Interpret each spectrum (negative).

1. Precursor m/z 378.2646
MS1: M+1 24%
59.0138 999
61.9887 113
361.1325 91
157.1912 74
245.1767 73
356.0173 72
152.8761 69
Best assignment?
Ion formula probably C22H36NO4-. A better scan would help confirm this. (p = 0.82). Elutes at 139 s. Energy setting: 30.
Peak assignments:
  245.1767 = C13H25O4-
  59.0138 = C2H3O2-

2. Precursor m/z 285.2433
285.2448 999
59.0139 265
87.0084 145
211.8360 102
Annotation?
Ion formula probably C17H33O3-. (p = 0.72) The spectrum may be mixed. Elutes at 139 s. Energy setting: 30.
Peak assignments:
  285.2448 = C17H33O3- (precursor)
  87.0084 = C3H3O3-
  59.0139 = C2H3O2-

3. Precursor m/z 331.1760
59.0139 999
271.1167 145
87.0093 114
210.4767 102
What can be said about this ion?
Ion formula C16H27O7-; adduct and structure open. (p = 0.98) The spectrum may be mixed. Elutes at 140 s. Energy setting: 30.
Peak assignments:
  87.0093 = C3H3O3-
  59.0139 = C2H3O2-

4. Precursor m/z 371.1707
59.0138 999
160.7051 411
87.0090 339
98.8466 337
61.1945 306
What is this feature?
Ion formula C18H27O8-; adduct and structure open. (p = 0.99) The spectrum may be mixed. Elutes at 140 s. Energy setting: 30.
Peak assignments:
  87.0090 = C3H3O3-
  59.0138 = C2H3O2-

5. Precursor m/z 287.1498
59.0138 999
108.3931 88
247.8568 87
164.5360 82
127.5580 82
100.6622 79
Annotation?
Ion formula C14H23O6-; adduct and structure open. A better scan would help confirm this. (p = 0.97) The spectrum may be mixed. Elutes at 140 s. Energy setting: 30.
Peak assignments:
  59.0138 = C2H3O2-

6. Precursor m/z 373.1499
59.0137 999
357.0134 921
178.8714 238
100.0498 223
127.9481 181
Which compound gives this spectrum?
Ion formula probably C17H25O9-. A better scan would help confirm this. Much of the strong signal is not assigned to this ion. The spectrum may be mixed. Elutes at 140 s. Energy setting: 30.

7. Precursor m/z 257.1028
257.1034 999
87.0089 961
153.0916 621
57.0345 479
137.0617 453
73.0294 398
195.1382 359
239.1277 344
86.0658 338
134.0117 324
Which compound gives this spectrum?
Ion formula probably C12H17O6-. (p = 0.90) The spectrum may be mixed. Elutes at 141 s. Energy setting: 30.
Peak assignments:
  257.1034 = C12H17O6- (precursor)
  153.0916 = C9H13O2-
  137.0617 = C8H9O2-
  87.0089 = C3H3O3-
  73.0294 = C3H5O2-
  57.0345 = C3H5O-

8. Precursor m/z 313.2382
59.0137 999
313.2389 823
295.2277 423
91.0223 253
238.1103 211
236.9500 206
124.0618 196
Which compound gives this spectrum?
Ion formula C18H33O4-; adduct and structure open. A better scan would help confirm this. (p = 0.97) The spectrum may be mixed. Elutes at 141 s. Energy setting: 30.
Peak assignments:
  313.2389 = C18H33O4- (precursor)
  295.2277 = C18H31O3-
  59.0137 = C2H3O2-

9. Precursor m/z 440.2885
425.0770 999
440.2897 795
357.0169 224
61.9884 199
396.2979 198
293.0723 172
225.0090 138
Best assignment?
Ion formula probably C28H39O4-. What was isolated is the M+1 isotope of that ion. Elutes at 141 s. Energy setting: 30.

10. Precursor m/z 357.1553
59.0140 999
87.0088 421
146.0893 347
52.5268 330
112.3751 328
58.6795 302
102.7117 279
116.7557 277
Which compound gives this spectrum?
Ion formula probably C17H25O8-. Much of the strong signal is not assigned to this ion. The spectrum may be mixed. Elutes at 141 s. Energy setting: 30.

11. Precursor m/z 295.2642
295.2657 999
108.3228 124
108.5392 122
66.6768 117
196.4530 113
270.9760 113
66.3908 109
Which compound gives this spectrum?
Ion formula C19H35O2-; adduct and structure open. A better scan would help confirm this. The spectrum may be mixed. Elutes at 141 s. Energy setting: 30.

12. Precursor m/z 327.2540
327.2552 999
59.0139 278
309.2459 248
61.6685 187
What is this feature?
Ion formula C19H35O4-; adduct and structure open. The spectrum may be mixed. Elutes at 141 s. Energy setting: 30.

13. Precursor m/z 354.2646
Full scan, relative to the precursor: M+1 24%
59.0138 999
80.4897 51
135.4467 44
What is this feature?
Ion formula C20H36NO4-; adduct and structure open. A better scan would help confirm this. (p = 0.96). Elutes at 142 s. Energy setting: 30.
Peak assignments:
  59.0138 = C2H3O2-

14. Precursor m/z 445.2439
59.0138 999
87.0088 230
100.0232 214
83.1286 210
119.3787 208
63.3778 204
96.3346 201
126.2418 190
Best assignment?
Ion formula probably C22H37O9-. A better scan would help confirm this. (p = 0.89) The spectrum may be mixed. Elutes at 143 s. Energy setting: 30.
Peak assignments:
  87.0088 = C3H3O3-
  59.0138 = C2H3O2-

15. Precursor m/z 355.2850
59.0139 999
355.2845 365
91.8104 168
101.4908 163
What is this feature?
Ion formula C21H39O4-; adduct and structure open. A better scan would help confirm this. (p = 0.95) The spectrum may be mixed. Elutes at 143 s. Energy setting: 30.
Peak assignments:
  355.2845 = C21H39O4- (precursor)
  59.0139 = C2H3O2-

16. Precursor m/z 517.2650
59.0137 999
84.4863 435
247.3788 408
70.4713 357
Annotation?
Ion formula probably C25H41O11-. This ion alone may not settle the call. Much of the strong signal is not assigned to this ion. The spectrum may be mixed. Elutes at 143 s. Energy setting: 30.

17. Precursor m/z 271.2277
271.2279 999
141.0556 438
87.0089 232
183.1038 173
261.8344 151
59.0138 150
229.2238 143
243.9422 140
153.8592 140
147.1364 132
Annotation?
Ion formula C16H31O3-; adduct and structure open. A better scan would help confirm this. The spectrum may be mixed. Elutes at 144 s. Energy setting: 30.

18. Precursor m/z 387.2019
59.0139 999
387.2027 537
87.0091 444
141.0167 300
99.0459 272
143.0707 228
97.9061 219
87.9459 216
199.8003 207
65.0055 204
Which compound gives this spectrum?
Ion formula probably C19H31O8-. (p = 0.57) The spectrum may be mixed. Elutes at 144 s. Energy setting: 30.
Peak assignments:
  387.2027 = C19H31O8- (precursor)
  143.0707 = C7H11O3-
  99.0459 = C5H7O2-
  87.0091 = C3H3O3-
  59.0139 = C2H3O2-

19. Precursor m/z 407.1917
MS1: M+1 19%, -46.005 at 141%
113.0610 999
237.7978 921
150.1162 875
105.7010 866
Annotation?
Ion formula C18H31O10-; adduct and structure open. Much of the strong signal is not assigned to this ion. Elutes at 144 s. Energy setting: 30.

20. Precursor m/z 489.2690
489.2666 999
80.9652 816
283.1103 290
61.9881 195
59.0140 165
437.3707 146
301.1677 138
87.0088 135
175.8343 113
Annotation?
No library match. No confident formula. The spectrum may be mixed. Elutes at 144 s. Energy setting: 30.

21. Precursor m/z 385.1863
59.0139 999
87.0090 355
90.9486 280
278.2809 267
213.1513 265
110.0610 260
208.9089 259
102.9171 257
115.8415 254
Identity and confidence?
Ion formula probably C19H29O8-. The spectrum may be mixed. Elutes at 144 s. Energy setting: 30.

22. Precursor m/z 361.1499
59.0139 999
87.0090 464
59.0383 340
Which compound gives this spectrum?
Ion formula probably C16H25O9-. (p = 0.84) The spectrum may be mixed. Elutes at 144 s. Energy setting: 30.
Peak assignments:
  87.0090 = C3H3O3-
  59.0139 = C2H3O2-

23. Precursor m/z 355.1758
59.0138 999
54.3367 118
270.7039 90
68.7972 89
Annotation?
Ion formula probably C18H27O7-. A better scan would help confirm this. (p = 0.88) The spectrum may be mixed. Elutes at 144 s. Energy setting: 30.
Peak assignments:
  59.0138 = C2H3O2-

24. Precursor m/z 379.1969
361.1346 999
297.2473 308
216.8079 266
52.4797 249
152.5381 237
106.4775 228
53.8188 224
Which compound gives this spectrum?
Ion formula C17H31O9-; adduct and structure open. This ion alone may not settle the call. Much of the strong signal is not assigned to this ion. The spectrum may be mixed. Elutes at 144 s. Energy setting: 30.

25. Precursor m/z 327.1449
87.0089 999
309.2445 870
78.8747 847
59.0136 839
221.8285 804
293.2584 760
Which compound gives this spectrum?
Ion formula probably C16H23O7-. A better scan would help confirm this. The spectrum may be mixed. Elutes at 144 s. Energy setting: 30.

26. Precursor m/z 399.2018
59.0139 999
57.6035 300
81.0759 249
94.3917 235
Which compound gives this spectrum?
Ion formula C20H31O8-; adduct and structure open. A better scan would help confirm this. (p = 0.95) The spectrum may be mixed. Elutes at 144 s. Energy setting: 30.
Peak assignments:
  59.0139 = C2H3O2-

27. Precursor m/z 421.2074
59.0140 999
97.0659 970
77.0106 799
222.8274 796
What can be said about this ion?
Ion formula probably C19H33O10-. (p = 0.64) The spectrum may be mixed. Elutes at 144 s. Energy setting: 30.
Peak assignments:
  97.0659 = C6H9O-
  59.0140 = C2H3O2-

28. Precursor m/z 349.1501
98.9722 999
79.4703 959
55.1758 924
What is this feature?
Ion formula probably C15H25O9-. A better scan would help confirm this. Much of the strong signal is not assigned to this ion. The spectrum may be mixed. Elutes at 144 s. Energy setting: 30.

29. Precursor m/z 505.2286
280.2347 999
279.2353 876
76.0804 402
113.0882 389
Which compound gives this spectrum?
Ion formula probably C23H37O12-. This ion alone may not settle the call. Much of the strong signal is not assigned to this ion. The spectrum may be mixed. Elutes at 145 s. Energy setting: 30.

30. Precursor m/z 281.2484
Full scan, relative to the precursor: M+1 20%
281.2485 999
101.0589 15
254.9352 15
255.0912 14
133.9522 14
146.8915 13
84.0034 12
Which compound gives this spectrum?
Ion formula probably C18H33O2-. Elutes at 145 s. Energy setting: 30.

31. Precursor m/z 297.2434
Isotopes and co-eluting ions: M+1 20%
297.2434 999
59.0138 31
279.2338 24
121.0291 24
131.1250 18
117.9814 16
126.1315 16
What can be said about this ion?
Ion formula C18H33O3-; adduct and structure open. Elutes at 145 s. Energy setting: 30.

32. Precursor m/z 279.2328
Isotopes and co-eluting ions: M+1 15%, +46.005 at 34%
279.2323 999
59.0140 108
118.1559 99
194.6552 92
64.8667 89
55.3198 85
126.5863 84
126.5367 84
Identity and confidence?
Ion formula C18H31O2-; adduct and structure open. This ion alone may not settle the call. Elutes at 145 s. Energy setting: 30.

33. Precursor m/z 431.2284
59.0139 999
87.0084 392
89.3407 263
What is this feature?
Ion formula probably C21H35O9-. (p = 0.57) The spectrum may be mixed. Elutes at 145 s. Energy setting: 30.
Peak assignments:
  87.0084 = C3H3O3-
  59.0139 = C2H3O2-

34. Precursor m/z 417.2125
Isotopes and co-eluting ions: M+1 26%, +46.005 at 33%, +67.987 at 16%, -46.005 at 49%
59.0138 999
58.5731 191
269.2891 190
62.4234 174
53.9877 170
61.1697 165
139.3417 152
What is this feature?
Ion formula C20H33O9-; adduct and structure open. A better scan would help confirm this. Much of the strong signal is not assigned to this ion. Elutes at 145 s. Energy setting: 30.

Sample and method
MS platform: Thermo Orbitrap ID-X Tribrid
Study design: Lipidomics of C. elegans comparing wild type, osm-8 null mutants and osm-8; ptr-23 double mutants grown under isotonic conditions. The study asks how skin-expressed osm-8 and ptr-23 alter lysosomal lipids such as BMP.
Method: negative mode lipidomics, C18
Run type: pooled QC
Run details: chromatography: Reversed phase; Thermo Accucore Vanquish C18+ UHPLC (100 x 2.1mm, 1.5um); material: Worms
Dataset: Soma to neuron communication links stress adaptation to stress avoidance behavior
